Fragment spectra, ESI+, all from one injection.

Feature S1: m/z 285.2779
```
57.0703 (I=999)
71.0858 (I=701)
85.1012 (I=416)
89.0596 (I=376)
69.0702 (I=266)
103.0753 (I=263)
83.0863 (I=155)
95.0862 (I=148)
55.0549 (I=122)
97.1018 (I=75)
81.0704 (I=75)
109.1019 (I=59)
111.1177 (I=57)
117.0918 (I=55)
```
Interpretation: [M+H]+ of C18H36O2; a weak lead is stearic acid, CCCCCCCCCCCCCCCCCC(=O)O or something close to it. Estimated probability 0.52. Elutes at 0.0 min.
Fragment ions: m/z 117.0918 C6H13O2+ | m/z 111.1177 C8H15+ | m/z 109.1019 C8H13+ | m/z 103.0753 C5H11O2+ | m/z 97.1018 C7H13+ | m/z 95.0862 C7H11+ | m/z 85.1012 C6H13+ | m/z 83.0863 C6H11+ | m/z 81.0704 C6H9+ | m/z 71.0858 C5H11+ | m/z 69.0702 C5H9+ | m/z 57.0703 C4H9+ | m/z 55.0549 C4H7+
Possible structures for C18H36O2 [M+H]+ (probability): 0.52 stearic acid, CCCCCCCCCCCCCCCCCC(=O)O | 0.06 ethyl hexadecanoate, CCCCCCCCCCCCCCCC(=O)OCC | 0.42 none of these

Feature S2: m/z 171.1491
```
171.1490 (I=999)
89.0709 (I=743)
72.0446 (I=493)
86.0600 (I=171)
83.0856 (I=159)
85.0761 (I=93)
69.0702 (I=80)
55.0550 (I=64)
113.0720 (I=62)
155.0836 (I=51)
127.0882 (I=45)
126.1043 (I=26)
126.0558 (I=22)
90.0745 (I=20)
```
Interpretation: [M+H]+ of C9H18N2O; best candidate, uncertain: 3-Cyclohexyl-1,1-dimethylurea, CN(C)C(=O)NC1CCCCC1. Estimated probability 0.63. Elutes at 0.1 min.
Fragment ions: m/z 171.1490 C9H19N2O+ precursor | m/z 113.0720 C5H9N2O+ | m/z 89.0709 C3H9N2O+ | m/z 86.0600 C4H8NO+ | m/z 85.0761 C4H9N2+ | m/z 83.0856 C6H11+ | m/z 72.0446 C3H6NO+ | m/z 69.0702 C5H9+ | m/z 55.0550 C4H7+
Possible structures for C9H18N2O [M+H]+ (probability): 0.63 3-Cyclohexyl-1,1-dimethylurea, CN(C)C(=O)NC1CCCCC1 | 0.37 none of these

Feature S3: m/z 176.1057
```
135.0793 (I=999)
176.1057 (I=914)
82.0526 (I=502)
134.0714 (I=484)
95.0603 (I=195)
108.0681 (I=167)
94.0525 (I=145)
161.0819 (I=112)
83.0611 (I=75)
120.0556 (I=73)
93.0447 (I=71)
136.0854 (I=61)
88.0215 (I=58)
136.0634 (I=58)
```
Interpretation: Tentative composition C11H14NO+. This scan alone may not settle the call. Elutes at 0.1 min.

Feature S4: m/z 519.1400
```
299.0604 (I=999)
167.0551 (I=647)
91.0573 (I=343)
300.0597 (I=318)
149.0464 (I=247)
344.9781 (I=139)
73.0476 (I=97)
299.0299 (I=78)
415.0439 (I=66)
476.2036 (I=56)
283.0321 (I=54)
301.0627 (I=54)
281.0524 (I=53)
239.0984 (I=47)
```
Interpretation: Likely siloxane background ion. Estimated probability 0.95. Elutes at 0.1 min.

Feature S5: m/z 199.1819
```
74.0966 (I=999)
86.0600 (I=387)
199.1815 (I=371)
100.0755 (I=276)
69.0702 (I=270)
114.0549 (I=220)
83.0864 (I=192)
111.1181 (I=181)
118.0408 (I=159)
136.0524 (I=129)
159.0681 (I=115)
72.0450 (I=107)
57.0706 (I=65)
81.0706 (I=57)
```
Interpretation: Ion C11H23N2O+, likely [M+H]+ of C11H22N2O; structure open. Estimated probability 0.82. Elutes at 0.1 min.
Fragment ions: m/z 199.1815 C11H23N2O+ precursor | m/z 100.0755 C5H10NO+ | m/z 86.0600 C4H8NO+ | m/z 83.0864 C6H11+ | m/z 81.0706 C6H9+ | m/z 74.0966 C4H12N+ | m/z 72.0450 C3H6NO+ | m/z 69.0702 C5H9+ | m/z 57.0706 C4H9+
Possible structures for C11H22N2O [M+H]+ (probability): 0.19 3-cyclohexyl-1,1-diethylurea, CCN(CC)C(=O)NC1CCCCC1 | 0.81 none of these

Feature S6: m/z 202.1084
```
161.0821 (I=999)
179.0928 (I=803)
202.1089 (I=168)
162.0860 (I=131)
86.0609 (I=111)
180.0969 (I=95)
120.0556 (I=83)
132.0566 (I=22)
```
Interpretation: Ion formula C10H12N5+; adduct and structure open. This scan alone may not settle the call. Elutes at 0.1 min.

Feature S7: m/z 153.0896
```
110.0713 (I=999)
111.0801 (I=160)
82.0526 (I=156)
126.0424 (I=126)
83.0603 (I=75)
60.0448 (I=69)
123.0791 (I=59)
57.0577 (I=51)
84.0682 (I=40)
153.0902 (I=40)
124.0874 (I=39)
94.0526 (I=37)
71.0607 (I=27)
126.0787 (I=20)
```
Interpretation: Likely inorganic or metal-containing ion. This scan alone may not settle the call. Estimated probability 0.63. Elutes at 0.1 min.

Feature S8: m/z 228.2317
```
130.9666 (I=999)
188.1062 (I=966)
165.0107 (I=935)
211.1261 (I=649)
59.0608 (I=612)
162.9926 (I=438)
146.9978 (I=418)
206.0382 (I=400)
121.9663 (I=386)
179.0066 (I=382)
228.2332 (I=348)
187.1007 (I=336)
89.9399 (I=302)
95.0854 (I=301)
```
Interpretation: Ion formula C14H30NO+; adduct and structure open. This scan alone may not settle the call. Some main peaks are unassigned, so the spectrum may be mixed. Elutes at 0.1 min.

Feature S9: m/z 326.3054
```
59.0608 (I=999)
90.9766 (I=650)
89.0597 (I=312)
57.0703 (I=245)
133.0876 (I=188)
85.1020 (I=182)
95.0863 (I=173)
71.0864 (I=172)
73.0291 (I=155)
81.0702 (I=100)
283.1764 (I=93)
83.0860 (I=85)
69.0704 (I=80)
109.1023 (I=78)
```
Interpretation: Ion formula C20H40NO2+; adduct and structure open. Elutes at 0.1 min.

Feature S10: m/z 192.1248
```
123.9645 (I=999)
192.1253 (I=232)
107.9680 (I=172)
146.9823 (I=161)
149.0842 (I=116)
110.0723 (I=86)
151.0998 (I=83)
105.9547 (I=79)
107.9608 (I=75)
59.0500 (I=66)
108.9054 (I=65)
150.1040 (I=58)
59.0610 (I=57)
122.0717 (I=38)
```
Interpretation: Ion formula C9H14N5+; adduct and structure open. This scan alone may not settle the call. Some main peaks are unassigned, so the spectrum may be mixed. Elutes at 0.1 min.

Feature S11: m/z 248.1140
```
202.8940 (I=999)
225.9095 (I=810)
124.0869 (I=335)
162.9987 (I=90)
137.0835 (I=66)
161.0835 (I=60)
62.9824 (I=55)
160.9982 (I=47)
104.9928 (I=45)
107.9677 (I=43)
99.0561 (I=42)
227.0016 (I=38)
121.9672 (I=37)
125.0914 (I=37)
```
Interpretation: Ion formula C11H14N5O2+; adduct and structure open. This ion alone may not settle the call. Some main peaks are unassigned, so the spectrum may be mixed. Elutes at 0.1 min.

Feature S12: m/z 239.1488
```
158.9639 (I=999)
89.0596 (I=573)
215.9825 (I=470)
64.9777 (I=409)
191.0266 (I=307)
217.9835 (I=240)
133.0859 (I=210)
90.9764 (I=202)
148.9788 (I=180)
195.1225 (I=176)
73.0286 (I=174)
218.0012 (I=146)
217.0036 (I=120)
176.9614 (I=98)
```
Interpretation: Tentative composition C10H23O6+. Some main peaks are unassigned, so the spectrum may be mixed. Elutes at 0.1 min.

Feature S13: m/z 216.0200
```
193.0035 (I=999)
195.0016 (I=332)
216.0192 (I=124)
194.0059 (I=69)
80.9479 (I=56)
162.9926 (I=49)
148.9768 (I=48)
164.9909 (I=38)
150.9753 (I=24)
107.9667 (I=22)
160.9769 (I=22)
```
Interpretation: Likely inorganic or metal-containing ion. This scan alone may not settle the call. Estimated probability 0.78. Elutes at 0.1 min.

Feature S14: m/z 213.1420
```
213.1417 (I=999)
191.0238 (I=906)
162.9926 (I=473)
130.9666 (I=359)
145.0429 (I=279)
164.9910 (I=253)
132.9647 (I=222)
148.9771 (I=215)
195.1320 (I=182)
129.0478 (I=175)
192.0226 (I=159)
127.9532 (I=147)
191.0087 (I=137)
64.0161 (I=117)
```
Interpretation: Neutral losses: H2O to 195.1320. Formula: undetermined. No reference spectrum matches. Elutes at 0.1 min.

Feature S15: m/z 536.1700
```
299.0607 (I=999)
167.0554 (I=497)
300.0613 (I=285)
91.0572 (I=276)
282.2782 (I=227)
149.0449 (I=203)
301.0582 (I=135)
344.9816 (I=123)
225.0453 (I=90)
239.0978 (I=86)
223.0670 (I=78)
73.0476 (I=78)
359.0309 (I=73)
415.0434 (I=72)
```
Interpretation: Likely siloxane background ion. Estimated probability 0.95. Elutes at 0.1 min.

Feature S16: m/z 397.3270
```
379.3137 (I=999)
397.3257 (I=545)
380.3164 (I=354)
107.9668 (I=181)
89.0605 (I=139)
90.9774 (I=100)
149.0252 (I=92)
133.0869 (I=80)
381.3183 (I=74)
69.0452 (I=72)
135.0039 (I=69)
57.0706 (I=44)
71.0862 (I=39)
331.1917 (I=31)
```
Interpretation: Formula: undetermined. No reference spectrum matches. Elutes at 0.1 min.

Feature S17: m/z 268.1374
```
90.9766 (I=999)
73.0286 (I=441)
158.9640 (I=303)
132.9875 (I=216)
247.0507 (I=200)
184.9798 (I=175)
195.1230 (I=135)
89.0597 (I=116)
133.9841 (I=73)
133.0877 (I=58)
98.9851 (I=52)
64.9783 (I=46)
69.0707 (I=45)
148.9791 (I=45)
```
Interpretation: Formula: undetermined. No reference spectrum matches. Elutes at 0.2 min.

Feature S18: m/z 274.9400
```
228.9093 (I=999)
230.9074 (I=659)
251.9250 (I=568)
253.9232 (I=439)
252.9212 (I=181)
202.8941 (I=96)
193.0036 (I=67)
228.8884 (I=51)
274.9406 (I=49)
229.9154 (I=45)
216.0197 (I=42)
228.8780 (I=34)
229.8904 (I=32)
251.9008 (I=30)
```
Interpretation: Likely inorganic or metal-containing ion. Estimated probability 0.80. Elutes at 0.2 min.

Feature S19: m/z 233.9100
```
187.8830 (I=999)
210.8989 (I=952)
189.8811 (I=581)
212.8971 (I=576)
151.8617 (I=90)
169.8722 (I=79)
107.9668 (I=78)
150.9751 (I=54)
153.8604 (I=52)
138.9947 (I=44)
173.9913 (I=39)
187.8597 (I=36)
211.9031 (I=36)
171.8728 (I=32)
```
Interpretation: Likely inorganic or metal-containing ion. Estimated probability 0.80. Elutes at 0.2 min.

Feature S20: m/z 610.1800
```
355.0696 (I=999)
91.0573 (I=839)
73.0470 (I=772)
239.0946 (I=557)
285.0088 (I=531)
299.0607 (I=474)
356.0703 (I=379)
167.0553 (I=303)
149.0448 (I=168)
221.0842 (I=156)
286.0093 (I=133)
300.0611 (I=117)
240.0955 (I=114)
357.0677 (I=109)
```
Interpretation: Likely siloxane background ion. Estimated probability 0.95. Elutes at 0.2 min.

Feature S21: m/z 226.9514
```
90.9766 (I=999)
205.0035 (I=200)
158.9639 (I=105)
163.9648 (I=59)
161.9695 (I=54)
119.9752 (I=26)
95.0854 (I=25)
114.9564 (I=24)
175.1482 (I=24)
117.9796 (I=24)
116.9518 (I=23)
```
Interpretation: Likely inorganic or metal-containing ion. This scan alone may not settle the call. Estimated probability 0.78. Elutes at 0.2 min.

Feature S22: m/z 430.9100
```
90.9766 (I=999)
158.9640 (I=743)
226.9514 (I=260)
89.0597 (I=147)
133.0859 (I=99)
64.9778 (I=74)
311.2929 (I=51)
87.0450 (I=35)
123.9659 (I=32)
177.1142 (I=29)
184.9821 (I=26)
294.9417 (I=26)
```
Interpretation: Likely inorganic or metal-containing ion. Estimated probability 0.80. Elutes at 0.2 min.

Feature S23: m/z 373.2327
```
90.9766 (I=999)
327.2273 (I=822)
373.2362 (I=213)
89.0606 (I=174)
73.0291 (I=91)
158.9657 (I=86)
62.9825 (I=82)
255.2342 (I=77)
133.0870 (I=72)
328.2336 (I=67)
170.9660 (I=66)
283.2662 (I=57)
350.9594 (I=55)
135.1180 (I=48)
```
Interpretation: Neutral losses: CH2O2 to 327.2273. Formula: undetermined. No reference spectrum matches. Elutes at 0.3 min.

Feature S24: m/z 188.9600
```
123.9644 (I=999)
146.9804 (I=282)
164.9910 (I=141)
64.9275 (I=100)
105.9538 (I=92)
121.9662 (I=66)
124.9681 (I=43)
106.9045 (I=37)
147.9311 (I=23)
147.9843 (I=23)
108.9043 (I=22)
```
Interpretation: Likely inorganic or metal-containing ion. Estimated probability 0.80. Elutes at 0.3 min.

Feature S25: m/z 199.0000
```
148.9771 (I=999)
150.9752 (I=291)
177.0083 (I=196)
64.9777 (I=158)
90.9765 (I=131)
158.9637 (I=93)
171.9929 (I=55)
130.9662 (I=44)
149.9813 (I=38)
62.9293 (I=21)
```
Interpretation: Likely inorganic or metal-containing ion. Estimated probability 0.80. Elutes at 0.3 min.

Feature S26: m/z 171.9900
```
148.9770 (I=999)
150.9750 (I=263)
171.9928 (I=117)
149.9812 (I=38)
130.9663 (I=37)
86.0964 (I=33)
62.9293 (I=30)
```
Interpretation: Likely inorganic or metal-containing ion. Estimated probability 0.80. Elutes at 0.3 min.

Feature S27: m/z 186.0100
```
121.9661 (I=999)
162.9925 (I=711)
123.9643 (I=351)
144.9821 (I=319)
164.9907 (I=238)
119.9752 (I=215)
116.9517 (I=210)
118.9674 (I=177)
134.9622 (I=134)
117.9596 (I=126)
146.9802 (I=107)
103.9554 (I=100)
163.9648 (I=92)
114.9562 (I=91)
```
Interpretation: Likely inorganic or metal-containing ion. Estimated probability 0.80. Elutes at 0.3 min.

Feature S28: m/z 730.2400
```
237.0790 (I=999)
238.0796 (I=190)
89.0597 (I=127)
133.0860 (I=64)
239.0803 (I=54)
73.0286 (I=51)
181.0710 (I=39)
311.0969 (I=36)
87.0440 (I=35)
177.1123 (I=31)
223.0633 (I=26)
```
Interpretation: Formula: undetermined. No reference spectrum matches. Elutes at 0.3 min.

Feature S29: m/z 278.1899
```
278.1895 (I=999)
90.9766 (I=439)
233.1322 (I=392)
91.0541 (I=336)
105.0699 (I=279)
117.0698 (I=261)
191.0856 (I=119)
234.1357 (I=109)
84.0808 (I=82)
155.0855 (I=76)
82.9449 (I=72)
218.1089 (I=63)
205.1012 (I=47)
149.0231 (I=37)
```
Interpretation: Ion formula C20H24N+; adduct and structure open. Class: Dibenzocycloheptenes. Estimated probability 1.00. Elutes at 0.3 min.
Fragment ions: m/z 278.1895 C20H24N+ precursor | m/z 233.1322 C18H17+ | m/z 218.1089 C17H14+• | m/z 205.1012 C16H13+ | m/z 191.0856 C15H11+ | m/z 155.0855 C12H11+ | m/z 117.0698 C9H9+ | m/z 105.0699 C8H9+ | m/z 91.0541 C7H7+ | m/z 84.0808 C5H10N+

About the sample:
Mass spectrometer: Q Exactive
Preparation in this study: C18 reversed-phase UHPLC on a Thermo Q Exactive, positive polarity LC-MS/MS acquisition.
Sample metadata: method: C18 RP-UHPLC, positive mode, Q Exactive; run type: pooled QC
Project: ONR HumanStudy
